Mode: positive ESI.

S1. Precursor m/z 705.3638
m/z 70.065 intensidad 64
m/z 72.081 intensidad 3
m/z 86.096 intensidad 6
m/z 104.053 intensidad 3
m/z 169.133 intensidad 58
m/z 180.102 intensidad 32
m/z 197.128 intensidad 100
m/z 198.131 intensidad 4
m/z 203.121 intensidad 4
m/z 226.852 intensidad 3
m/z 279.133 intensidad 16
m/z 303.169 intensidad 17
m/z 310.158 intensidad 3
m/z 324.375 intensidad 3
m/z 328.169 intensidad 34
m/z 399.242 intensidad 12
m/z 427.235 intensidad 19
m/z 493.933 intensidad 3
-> Likely formula C34H52N6O8S ([M+H]+, ion C34H53N6O8S+). Likely class: Polypeptides. RT = 3.2 min.
Ranked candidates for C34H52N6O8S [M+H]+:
  CSCCC(NC(=O)C(NC(=O)C1CCCN1)C(C)C)C(=O)NC(C(=O)N1CCCC1C(=O)NC(Cc1ccc(O)cc1)C(=O)O)C(C)C (in silico) (11%)
  none of these (89%)

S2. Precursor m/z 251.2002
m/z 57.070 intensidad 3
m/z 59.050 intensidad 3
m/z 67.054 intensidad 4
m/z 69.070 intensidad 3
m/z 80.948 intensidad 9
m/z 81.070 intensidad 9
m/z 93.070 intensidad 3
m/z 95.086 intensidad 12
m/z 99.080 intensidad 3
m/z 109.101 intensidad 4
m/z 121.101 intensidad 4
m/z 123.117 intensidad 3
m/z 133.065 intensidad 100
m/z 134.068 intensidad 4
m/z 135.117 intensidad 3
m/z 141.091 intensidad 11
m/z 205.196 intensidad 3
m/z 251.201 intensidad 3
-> Peaks explained: 133.065 C9H9O+, 95.086 C7H11+. Likely formula C16H26O2 ([M+H]+, ion C16H27O2+). RT = 6.3 min

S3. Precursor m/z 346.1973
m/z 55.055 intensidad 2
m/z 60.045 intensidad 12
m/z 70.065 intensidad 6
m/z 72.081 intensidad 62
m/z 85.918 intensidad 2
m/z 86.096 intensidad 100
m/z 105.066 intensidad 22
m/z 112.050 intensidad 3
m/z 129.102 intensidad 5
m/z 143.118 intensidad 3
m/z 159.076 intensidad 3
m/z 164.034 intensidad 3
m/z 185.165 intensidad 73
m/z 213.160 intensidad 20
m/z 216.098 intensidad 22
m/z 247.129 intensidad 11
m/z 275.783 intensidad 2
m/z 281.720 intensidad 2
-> Likely formula C15H27N3O6 ([M+H]+, ion C15H28N3O6+). Likely class: Polypeptides. RT = 0.6 min.
Ranked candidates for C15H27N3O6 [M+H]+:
  Val-Leu-Asp, CC(C)CC(NC(=O)C(N)C(C)C)C(=O)NC(CC(=O)O)C(=O)O (11%)
  Val-Ile-Asp, CCC(C)C(NC(=O)C(N)C(C)C)C(=O)NC(CC(=O)O)C(=O)O (5%)
  Leu-Val-Asp, CC(C)CC(N)C(=O)NC(C(=O)NC(CC(=O)O)C(=O)O)C(C)C (3%)
  none of these (81%)

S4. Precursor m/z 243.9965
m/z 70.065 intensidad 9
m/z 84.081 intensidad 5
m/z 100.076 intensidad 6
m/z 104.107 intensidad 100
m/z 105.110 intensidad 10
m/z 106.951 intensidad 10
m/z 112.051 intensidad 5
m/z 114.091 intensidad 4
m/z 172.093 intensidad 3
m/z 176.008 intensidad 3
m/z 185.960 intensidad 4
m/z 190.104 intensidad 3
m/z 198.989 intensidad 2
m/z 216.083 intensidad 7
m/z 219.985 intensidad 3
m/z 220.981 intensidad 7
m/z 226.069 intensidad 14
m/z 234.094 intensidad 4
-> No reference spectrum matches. No formula scored well. RT = 0.3 min

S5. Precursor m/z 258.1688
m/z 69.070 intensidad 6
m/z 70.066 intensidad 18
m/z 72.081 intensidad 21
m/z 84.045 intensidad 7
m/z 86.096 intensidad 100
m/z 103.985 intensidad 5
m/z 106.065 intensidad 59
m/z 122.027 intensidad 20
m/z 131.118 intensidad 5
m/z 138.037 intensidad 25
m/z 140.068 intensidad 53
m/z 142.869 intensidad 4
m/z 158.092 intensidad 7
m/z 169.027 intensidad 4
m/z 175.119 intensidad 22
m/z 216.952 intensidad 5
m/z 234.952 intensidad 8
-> Best ion formula, uncertain: C13H24NO4+. The call may need more than this one scan. RT = 0.7 min.
Ranked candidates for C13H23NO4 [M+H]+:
  4-oxo-4-(2,2,6,6-tetramethylpiperidin-4-yl)oxybutanoic acid, CC1(C)CC(OC(=O)CCC(=O)O)CC(C)(C)N1 (26%)
  none of these (74%)

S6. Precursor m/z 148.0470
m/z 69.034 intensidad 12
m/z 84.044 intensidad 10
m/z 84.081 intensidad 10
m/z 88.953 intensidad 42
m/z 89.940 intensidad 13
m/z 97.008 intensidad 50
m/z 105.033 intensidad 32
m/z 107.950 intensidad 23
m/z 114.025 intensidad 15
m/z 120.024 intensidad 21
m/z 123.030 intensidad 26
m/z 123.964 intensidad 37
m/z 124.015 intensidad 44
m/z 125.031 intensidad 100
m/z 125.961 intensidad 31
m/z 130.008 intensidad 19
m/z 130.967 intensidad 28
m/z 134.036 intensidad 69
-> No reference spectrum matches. No formula scored well. Small ions: 84.044 C4H6NO+, 69.034 C4H5O+. RT = 2.4 min

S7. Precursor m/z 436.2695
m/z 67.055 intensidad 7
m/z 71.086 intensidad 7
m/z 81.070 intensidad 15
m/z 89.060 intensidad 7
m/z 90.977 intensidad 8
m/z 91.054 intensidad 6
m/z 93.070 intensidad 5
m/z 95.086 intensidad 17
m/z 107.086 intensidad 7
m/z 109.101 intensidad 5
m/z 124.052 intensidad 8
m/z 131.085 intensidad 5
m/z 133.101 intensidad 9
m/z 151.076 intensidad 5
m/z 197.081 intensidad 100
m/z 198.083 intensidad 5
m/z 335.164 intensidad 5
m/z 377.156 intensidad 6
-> Likely formula C24H34O6 ([M+NH4]+, ion C24H38NO6+). RT = 6.6 min

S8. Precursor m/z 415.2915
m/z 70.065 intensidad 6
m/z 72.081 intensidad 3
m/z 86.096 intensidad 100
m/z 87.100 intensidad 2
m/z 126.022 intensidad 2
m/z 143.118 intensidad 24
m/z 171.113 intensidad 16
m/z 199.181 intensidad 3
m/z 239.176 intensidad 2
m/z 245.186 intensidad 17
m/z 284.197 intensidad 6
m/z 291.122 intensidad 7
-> [M+H]+ of C20H38N4O5; a weak lead is CC(C)CC(NC(=O)C(CC(C)C)NC(=O)C(NC(=O)C(C)N)C(C)C)C(=O)O or something close to it. Likely class: Polypeptides. RT = 3.5 min

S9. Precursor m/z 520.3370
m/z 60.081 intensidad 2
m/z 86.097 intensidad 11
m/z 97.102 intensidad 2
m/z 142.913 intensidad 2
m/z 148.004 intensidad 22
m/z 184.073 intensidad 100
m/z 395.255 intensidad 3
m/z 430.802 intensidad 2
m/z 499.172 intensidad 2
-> Peaks explained: 184.073 C5H15NO4P+, 86.097 C5H12N+. Probably LPC 18:2, C26H50NO7P, as [M+H]+. RT = 6.0 min

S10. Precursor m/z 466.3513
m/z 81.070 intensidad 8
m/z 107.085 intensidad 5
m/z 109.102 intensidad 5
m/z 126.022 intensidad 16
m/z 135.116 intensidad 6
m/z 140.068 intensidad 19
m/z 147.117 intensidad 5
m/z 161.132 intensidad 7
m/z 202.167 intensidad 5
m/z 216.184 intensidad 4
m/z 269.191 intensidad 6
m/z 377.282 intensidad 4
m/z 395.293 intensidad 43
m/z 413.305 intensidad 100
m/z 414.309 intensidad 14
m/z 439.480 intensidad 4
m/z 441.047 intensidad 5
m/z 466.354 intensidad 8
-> Assigned ions: 413.305 C27H41O3+, 395.293 C27H39O2+, 161.132 C12H17+, 135.116 C10H15+, 107.085 C8H11+, 81.070 C6H9+. Likely formula C27H44O5 ([M+NH4]+, ion C27H48NO5+). Likely class: Steroids and steroid derivatives. RT = 5.0 min.
Ranked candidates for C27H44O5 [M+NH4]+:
  7beta,12alpha-Dihydroxy-3-oxo-5beta-cholestan-26-oic acid, CC(CCCC(C)C1CCC2C3C(O)CC4CC(=O)CCC4(C)C3CC(O)C12C)C(=O)O (13%)
  none of these (87%)

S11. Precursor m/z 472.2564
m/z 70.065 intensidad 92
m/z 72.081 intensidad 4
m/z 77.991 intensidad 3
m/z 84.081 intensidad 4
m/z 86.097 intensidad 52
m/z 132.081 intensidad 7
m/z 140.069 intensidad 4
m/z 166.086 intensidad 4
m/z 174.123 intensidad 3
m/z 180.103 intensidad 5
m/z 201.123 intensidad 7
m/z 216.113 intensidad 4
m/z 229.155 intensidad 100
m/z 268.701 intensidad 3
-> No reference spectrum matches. Formula candidates: C27H35N3NaO3+ (93% of fragment height). Small ions: 132.081 C9H10N+, 86.097 C5H12N+, 70.065 C4H8N+. Commonly read as 86.097 (leucine or isoleucine immonium), 70.065 (proline immonium), though other structures fit. RT = 3.4 min

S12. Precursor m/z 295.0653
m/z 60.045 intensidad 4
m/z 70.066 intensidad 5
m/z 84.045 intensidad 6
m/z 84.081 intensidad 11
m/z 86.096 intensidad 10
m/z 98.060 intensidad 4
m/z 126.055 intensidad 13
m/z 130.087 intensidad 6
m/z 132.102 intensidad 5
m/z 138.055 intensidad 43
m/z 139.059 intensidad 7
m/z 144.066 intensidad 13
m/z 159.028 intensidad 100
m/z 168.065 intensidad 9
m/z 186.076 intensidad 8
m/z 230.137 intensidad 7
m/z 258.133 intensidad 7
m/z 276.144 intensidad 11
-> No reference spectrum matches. No formula scored well. Small ions: 168.065 C8H10NO3+, 144.066 C6H10NO3+, 86.096 C5H12N+, 84.081 C5H10N+, 84.045 C4H6NO+, 70.066 C4H8N+. RT = 0.4 min

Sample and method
Organism: Mus musculus
Mass spectrometer: Q Exactive
Preparation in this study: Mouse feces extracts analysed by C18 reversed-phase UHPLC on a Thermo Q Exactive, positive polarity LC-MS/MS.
Medium: high-fat diet
Material: feces
Project: SEED - Fpr1
Tags: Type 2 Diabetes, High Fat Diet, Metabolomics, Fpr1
